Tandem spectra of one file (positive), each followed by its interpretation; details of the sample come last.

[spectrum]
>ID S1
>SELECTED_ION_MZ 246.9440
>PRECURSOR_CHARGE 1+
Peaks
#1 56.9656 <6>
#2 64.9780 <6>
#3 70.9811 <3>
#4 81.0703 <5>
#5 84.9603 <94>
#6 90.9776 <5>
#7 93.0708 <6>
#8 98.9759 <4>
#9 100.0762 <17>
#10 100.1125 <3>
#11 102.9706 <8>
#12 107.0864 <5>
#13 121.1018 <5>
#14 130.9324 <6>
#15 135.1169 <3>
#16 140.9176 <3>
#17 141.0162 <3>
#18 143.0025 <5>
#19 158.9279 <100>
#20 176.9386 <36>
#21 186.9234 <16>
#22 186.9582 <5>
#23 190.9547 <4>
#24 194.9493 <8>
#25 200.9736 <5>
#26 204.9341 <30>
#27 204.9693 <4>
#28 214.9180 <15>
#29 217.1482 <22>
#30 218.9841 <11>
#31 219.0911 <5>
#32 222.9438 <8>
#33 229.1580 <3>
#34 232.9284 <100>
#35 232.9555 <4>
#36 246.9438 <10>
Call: Reads as inorganic or metal-containing ion. tR 8.0 min. Energy setting: 40.

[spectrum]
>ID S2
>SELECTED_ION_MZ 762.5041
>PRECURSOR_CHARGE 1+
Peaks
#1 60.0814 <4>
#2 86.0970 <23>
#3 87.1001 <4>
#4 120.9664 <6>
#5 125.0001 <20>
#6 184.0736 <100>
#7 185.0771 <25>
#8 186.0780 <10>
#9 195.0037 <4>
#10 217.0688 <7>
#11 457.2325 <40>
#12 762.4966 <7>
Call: Best ion formula, uncertain: C41H74NNaO8P+. tR 8.0 min. Energy setting: 40.
Peak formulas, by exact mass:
m/z 86.0970 C5H12N+
m/z 457.2325 C21H39NaO7P+

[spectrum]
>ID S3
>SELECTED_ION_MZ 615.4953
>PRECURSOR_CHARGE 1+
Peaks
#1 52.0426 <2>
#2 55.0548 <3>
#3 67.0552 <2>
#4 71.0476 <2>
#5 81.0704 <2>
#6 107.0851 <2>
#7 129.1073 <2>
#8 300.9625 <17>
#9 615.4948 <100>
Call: Low-mass fragments fit 107.0851 C8H11+, 81.0704 C6H9+, 55.0548 C4H7+. Formula: undetermined. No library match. tR 8.0 min. Energy setting: 40.

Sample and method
Organism: Triticum aestivum
Mass spectrometer: Thermo Q Exactive HF-X Orbitrap
Sample metadata: material: grain; extract: 80% methanol; strain: Zhengmai 7698; method: positive polarity, C18; chromatography: Reversed phase; Thermo Hypersil GOLD C18 (100 x 2.1mm, 1.9um); sample source: wheat grains
Dataset: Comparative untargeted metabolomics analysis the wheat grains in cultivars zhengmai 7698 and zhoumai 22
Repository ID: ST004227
